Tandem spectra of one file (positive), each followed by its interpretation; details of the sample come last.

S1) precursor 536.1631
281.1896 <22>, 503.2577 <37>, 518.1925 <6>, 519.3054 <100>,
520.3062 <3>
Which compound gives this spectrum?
Ion formula probably C26H26F4N3O3S+. This scan alone may not settle the call. Some main peaks are unassigned, so the spectrum may be mixed. Retention time: 0.1 min.

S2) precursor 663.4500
434.9150 <3>, 439.2027 <6> [C26H32O4P+], 495.2647 <70> [C30H40O4P+], 551.3277 <100> [C34H48O4P+],
607.3901 <55> [C38H56O4P+], 663.4529 <11> [C42H64O4P+ precursor]
Identity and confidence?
[M+H]+ of C42H63O4P, probably Tris(2,4-di-tert-butylphenyl)phosphate, CC(C)(C)c1ccc(OP(=O)(Oc2ccc(C(C)(C)C)cc2C(C)(C)C)Oc2ccc(C(C)(C)C)cc2C(C)(C)C)c(C(C)(C)C)c1. Retention time: 0.1 min.
Possible structures for C42H63O4P [M+H]+ (probability): 0.80 Tris(2,4-di-tert-butylphenyl)phosphate, CC(C)(C)c1ccc(OP(=O)(Oc2ccc(C(C)(C)C)cc2C(C)(C)C)Oc2ccc(C(C)(C)C)cc2C(C)(C)C)c(C(C)(C)C)c1; 0.04 tris(3,5-ditert-butylphenyl) phosphate, CC(C)(C)c1cc(OP(=O)(Oc2cc(C(C)(C)C)cc(C(C)(C)C)c2)Oc2cc(C(C)(C)C)cc(C(C)(C)C)c2)cc(C(C)(C)C)c1; 0.16 something else

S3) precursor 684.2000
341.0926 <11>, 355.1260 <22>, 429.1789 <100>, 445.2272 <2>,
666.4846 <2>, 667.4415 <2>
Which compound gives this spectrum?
Likely siloxane background ion. This scan alone may not settle the call. Retention time: 0.2 min.

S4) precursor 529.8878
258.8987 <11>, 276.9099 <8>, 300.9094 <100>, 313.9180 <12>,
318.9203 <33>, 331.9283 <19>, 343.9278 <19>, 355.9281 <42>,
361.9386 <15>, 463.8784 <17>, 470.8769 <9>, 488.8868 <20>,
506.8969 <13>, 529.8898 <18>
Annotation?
Likely inorganic or metal-containing ion. Retention time: 0.2 min.

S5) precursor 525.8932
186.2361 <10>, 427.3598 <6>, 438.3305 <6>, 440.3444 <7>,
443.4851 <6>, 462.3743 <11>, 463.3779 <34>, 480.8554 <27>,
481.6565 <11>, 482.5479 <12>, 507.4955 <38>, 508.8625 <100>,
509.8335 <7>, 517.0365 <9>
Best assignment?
Likely inorganic or metal-containing ion. This scan alone may not settle the call. Retention time: 0.3 min.

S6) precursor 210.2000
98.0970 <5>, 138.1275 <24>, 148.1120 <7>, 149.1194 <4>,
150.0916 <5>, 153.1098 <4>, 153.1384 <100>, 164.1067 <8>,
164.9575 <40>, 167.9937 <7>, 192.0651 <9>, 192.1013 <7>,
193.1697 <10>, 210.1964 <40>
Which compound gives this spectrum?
Formula: undetermined. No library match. Retention time: 0.3 min.

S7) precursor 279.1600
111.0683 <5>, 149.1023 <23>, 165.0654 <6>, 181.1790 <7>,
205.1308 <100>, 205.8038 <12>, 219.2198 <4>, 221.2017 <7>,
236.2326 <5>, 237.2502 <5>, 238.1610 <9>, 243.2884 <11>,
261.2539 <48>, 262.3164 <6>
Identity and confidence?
Ion formula probably C16H23O4+. This scan alone may not settle the call. Some main peaks are unassigned, so the spectrum may be mixed. Retention time: 0.3 min.

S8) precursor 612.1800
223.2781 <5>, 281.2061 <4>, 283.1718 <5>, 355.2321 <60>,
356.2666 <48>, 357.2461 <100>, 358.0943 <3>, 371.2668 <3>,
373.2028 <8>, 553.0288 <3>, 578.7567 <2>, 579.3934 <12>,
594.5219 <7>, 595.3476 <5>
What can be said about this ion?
Likely siloxane background ion. This scan alone may not settle the call. Retention time: 0.5 min.

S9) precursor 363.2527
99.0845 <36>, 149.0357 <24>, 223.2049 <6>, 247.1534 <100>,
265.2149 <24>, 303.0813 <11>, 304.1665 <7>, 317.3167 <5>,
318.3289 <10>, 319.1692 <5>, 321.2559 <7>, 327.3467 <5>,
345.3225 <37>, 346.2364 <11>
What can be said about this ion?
Ion formula probably C22H35O4+. Some main peaks are unassigned, so the spectrum may be mixed. Retention time: 0.6 min.

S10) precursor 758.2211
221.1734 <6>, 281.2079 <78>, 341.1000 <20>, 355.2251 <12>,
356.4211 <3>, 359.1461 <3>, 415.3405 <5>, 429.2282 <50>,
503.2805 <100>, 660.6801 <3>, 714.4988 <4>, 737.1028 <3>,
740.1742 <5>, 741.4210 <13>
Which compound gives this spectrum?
Likely siloxane background ion. This scan alone may not settle the call. Retention time: 0.8 min.

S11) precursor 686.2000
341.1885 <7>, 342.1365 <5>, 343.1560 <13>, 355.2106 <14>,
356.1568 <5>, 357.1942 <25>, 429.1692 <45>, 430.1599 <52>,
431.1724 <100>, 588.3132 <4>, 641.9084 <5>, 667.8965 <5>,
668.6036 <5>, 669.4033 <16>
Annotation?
Likely siloxane background ion. This scan alone may not settle the call. Retention time: 0.8 min.

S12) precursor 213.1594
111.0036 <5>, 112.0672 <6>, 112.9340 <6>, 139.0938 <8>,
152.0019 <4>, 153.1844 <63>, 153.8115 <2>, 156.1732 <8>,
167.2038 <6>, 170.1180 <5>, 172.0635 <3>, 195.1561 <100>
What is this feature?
Composition C11H21N2O2+; not identified further. This scan alone may not settle the call. Some main peaks are unassigned, so the spectrum may be mixed. Retention time: 0.9 min.

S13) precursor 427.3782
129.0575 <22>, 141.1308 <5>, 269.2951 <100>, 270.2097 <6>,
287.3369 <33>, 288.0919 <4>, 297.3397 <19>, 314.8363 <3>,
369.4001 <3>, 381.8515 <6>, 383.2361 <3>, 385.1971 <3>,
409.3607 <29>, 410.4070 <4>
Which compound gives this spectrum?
Ion formula probably C26H51O4+. This scan alone may not settle the call. Some main peaks are unassigned, so the spectrum may be mixed. Retention time: 1.0 min.

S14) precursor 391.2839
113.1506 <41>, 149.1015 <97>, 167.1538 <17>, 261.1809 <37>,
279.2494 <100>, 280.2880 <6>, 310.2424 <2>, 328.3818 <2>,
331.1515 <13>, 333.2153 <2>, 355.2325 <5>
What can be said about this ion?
Ion formula probably C24H39O4+. This scan alone may not settle the call. Some main peaks are unassigned, so the spectrum may be mixed. Retention time: 1.1 min.

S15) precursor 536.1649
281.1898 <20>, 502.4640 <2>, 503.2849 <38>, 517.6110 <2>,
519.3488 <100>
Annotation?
Likely siloxane background ion. This scan alone may not settle the call. Retention time: 1.2 min.

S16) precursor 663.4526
439.2035 <11> [C26H32O4P+], 495.2651 <100> [C30H40O4P+], 551.3281 <80> [C34H48O4P+], 607.3902 <29> [C38H56O4P+],
663.4540 <4> [C42H64O4P+ precursor]
What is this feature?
[M+H]+ of C42H63O4P, probably Tris(2,4-di-tert-butylphenyl)phosphate, CC(C)(C)c1ccc(OP(=O)(Oc2ccc(C(C)(C)C)cc2C(C)(C)C)Oc2ccc(C(C)(C)C)cc2C(C)(C)C)c(C(C)(C)C)c1. Retention time: 1.2 min.
Possible structures for C42H63O4P [M+H]+ (probability): 0.80 Tris(2,4-di-tert-butylphenyl)phosphate, CC(C)(C)c1ccc(OP(=O)(Oc2ccc(C(C)(C)C)cc2C(C)(C)C)Oc2ccc(C(C)(C)C)cc2C(C)(C)C)c(C(C)(C)C)c1; 0.04 tris(3,5-ditert-butylphenyl) phosphate, CC(C)(C)c1cc(OP(=O)(Oc2cc(C(C)(C)C)cc(C(C)(C)C)c2)Oc2cc(C(C)(C)C)cc(C(C)(C)C)c2)cc(C(C)(C)C)c1; 0.16 something else

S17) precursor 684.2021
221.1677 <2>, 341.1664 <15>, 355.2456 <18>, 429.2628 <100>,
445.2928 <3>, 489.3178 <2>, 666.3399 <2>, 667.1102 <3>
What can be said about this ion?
Likely siloxane background ion. This scan alone may not settle the call. Retention time: 1.2 min.

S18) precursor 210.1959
98.0965 <4> [C6H12N+], 138.1276 <19> [C9H16N+], 148.1115 <5>, 149.1194 <4>,
150.0917 <5>, 150.1279 <4>, 153.1385 <100> [C9H17N2+], 164.1069 <15>,
164.9572 <14>, 167.9939 <5>, 192.1011 <8>, 192.1375 <8>,
193.1694 <7> [C12H21N2+], 210.1968 <21> [C12H24N3+ precursor]
Best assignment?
Ion C12H24N3+, likely [M+H]+ of C12H23N3; structure open. This scan alone may not settle the call. Retention time: 1.2 min.

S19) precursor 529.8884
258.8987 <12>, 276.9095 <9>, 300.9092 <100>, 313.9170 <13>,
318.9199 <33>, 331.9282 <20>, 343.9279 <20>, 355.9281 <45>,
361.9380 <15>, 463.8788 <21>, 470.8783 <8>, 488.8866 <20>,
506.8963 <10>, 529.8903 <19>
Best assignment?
Likely inorganic or metal-containing ion. Retention time: 1.3 min.

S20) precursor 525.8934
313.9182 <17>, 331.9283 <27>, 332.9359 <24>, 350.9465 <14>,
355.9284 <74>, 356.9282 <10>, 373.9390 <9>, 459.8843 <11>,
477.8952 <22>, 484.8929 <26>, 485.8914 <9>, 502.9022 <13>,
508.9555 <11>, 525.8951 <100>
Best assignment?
Likely inorganic or metal-containing ion. Retention time: 1.3 min.

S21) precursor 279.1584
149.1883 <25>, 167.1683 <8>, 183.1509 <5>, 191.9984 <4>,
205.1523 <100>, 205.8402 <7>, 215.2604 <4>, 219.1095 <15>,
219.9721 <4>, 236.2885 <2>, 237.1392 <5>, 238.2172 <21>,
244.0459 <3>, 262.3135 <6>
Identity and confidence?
Ion formula probably C16H23O4+. This scan alone may not settle the call. Some main peaks are unassigned, so the spectrum may be mixed. Retention time: 1.4 min.

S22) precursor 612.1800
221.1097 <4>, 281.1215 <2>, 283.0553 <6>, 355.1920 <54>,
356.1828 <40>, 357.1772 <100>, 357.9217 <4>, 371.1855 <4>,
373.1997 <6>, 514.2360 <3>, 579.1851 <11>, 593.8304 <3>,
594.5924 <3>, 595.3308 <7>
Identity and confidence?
Likely siloxane background ion. This scan alone may not settle the call. Retention time: 1.4 min.

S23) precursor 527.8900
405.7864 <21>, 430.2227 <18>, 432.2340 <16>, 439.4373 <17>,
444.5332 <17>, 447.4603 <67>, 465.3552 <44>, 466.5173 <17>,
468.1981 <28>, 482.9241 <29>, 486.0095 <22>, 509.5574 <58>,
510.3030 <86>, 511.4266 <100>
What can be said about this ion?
Likely inorganic or metal-containing ion. This scan alone may not settle the call. Retention time: 1.4 min.

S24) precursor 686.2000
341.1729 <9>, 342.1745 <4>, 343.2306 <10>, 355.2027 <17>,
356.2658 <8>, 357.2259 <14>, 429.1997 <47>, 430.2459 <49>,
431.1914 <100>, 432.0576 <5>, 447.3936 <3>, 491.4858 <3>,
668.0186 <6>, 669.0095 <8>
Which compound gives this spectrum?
Likely siloxane background ion. This scan alone may not settle the call. Retention time: 1.8 min.

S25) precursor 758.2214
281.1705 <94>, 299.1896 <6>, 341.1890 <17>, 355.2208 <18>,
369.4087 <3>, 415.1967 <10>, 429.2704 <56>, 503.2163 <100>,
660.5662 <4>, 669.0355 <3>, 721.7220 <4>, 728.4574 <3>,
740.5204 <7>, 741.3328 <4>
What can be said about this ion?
Likely siloxane background ion. This scan alone may not settle the call. Retention time: 1.8 min.

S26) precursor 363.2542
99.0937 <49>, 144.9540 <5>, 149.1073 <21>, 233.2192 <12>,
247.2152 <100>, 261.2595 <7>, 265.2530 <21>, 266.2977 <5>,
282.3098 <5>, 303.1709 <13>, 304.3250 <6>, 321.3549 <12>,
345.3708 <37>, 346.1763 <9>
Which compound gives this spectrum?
Ion formula probably C22H35O4+. This scan alone may not settle the call. Some main peaks are unassigned, so the spectrum may be mixed. Retention time: 1.9 min.

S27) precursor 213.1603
95.0854 <8> [C7H11+], 96.0808 <9> [C6H10N+], 98.0964 <64> [C6H12N+], 112.1120 <41> [C7H14N+],
114.0914 <3>, 121.1008 <4>, 138.1276 <19> [C9H16N+], 149.1325 <3>,
153.1384 <100> [C9H17N2+], 154.1229 <3>, 156.1380 <4>, 177.0917 <3>,
195.1382 <2>, 213.1591 <46> [C11H21N2O2+ precursor]
Identity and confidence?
Ion C11H21N2O2+, likely [M+H]+ of C11H20N2O2; structure open. Retention time: 1.9 min.

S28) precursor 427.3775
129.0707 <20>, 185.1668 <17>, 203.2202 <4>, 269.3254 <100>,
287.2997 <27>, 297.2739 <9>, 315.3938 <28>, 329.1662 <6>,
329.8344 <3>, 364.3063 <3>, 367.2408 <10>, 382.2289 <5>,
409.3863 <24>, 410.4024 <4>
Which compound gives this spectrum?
Ion formula probably C26H51O4+. This scan alone may not settle the call. Some main peaks are unassigned, so the spectrum may be mixed. Retention time: 2.1 min.

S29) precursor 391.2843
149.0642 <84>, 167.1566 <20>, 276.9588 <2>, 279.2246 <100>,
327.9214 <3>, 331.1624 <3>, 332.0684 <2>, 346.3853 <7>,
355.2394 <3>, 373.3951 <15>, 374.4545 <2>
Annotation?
Ion formula probably C24H39O4+. This scan alone may not settle the call. Some main peaks are unassigned, so the spectrum may be mixed. Retention time: 2.2 min.

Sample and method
Source: Homo sapiens
MS platform: LTQ Orbitrap Velos
Run details: material: primary human airway epithelial cells; time: 24 h; method: lipidomics LC-MS/MS positive mode, HSS T3 column, LTQ Orbitrap Velos; treatment: icMERS-CoV infection
Study: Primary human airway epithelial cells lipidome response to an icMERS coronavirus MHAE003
